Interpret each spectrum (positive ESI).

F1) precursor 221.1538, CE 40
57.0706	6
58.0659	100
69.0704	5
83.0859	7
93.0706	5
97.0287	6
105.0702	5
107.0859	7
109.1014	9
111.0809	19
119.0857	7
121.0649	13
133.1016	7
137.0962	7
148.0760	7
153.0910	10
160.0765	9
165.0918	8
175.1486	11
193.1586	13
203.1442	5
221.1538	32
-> Ion formula probably C14H21O2+. The spectrum may be mixed. tR 0.4 min.

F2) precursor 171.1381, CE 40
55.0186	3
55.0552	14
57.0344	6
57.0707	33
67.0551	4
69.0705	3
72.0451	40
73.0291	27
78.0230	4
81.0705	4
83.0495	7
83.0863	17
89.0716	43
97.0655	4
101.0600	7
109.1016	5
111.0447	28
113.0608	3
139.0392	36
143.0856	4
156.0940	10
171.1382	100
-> C10H19O2+; most likely C10H18O2 as [M+H]+. No structure assigned. The spectrum may be mixed. tR 0.4 min.

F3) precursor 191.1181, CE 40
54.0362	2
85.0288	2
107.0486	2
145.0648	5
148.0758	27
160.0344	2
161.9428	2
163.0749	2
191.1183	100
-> [M+H]+ of C11H14N2O: Cytisine, O=c1cccc2n1CC1CNCC2C1. Likely class: Lupin alkaloids. A better scan would help confirm this. Estimated probability 0.93. tR 0.4 min.
Annotated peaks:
- 107.0486 C7H7O+ (C4H8N2 lost)
- 145.0648 C10H9O+ (CH6N2 lost)
- 148.0758 C9H10NO+ (C2H5N lost)
- 191.1183 precursor
Possible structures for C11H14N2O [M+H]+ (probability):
- Cytisine, O=c1cccc2n1CC1CNCC2C1 (0.93)
- something else (0.07)

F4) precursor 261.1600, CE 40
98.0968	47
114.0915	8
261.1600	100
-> C15H21N2O2+; most likely C15H20N2O2 as [M+H]+. No structure assigned. Estimated probability 0.89. tR 0.4 min.
Annotated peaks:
- 98.0968 C6H12N+ (C9H9NO2 lost)
- 114.0915 C6H12NO+ (C9H9NO lost)
- 261.1600 precursor
Possible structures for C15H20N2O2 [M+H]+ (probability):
- Baptifoline, O=c1cccc2n1CC1CC2CN2CCC(O)CC12 (0.10)
- O=c1cccc2n1CC1CC2CN2CCCCC12O (0.06)
- something else (0.84)

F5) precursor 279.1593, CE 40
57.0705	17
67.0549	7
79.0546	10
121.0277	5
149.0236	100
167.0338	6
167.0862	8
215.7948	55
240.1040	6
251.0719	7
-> [M+H]+ of C16H22O4; a weak lead is Dibutyl phthalate, CCCCOC(=O)c1ccccc1C(=O)OCCCC or something close to it. Estimated probability 0.52. tR 0.4 min.
Annotated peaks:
- 57.0705 C4H9+
- 67.0549 C5H7+
- 79.0546 C6H7+
- 149.0236 C8H5O3+ (C8H18O lost)
- 167.0338 C8H7O4+ (C8H16 lost)
- 167.0862 C13H11+ (C3H12O4 lost)
Possible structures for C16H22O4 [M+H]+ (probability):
- Dibutyl phthalate, CCCCOC(=O)c1ccccc1C(=O)OCCCC (0.52)
- Diisobutyl phthalate, CC(C)COC(=O)c1ccccc1C(=O)OCC(C)C (0.08)
- O=C1CCC2(CC1)OOC1(O2)C2CC3CC(C2)CC1C3 (0.07)
- something else (0.33)

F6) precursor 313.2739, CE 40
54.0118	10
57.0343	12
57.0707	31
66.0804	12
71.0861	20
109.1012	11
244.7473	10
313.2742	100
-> The ion is C19H37O3+. Estimated probability 1.00. tR 0.4 min.
Annotated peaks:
- 57.0343 C3H5O+
- 57.0707 C4H9+
- 71.0861 C5H11+
- 109.1012 C8H13+
- 313.2742 precursor

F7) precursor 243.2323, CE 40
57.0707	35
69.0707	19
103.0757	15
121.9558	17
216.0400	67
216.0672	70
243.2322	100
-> C15H31O2+; most likely C15H30O2 as [M+H]+. No structure assigned. tR 0.4 min.

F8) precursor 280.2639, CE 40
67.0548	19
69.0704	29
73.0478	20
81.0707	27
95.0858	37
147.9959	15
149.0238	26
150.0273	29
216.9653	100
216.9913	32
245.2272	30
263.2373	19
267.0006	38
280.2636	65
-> Ion formula probably C18H34NO+. Much of the strong signal is not assigned to this ion. tR 0.4 min.

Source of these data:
Source: Triticum aestivum
Mass spectrometer: Thermo Q Exactive HF-X Orbitrap
Method: positive polarity, C18
Strain: Zhoumai 22
Material: grain
Extract: 80% methanol
Sample metadata: cultivar: ZM22; sample source: wheat grains
Project: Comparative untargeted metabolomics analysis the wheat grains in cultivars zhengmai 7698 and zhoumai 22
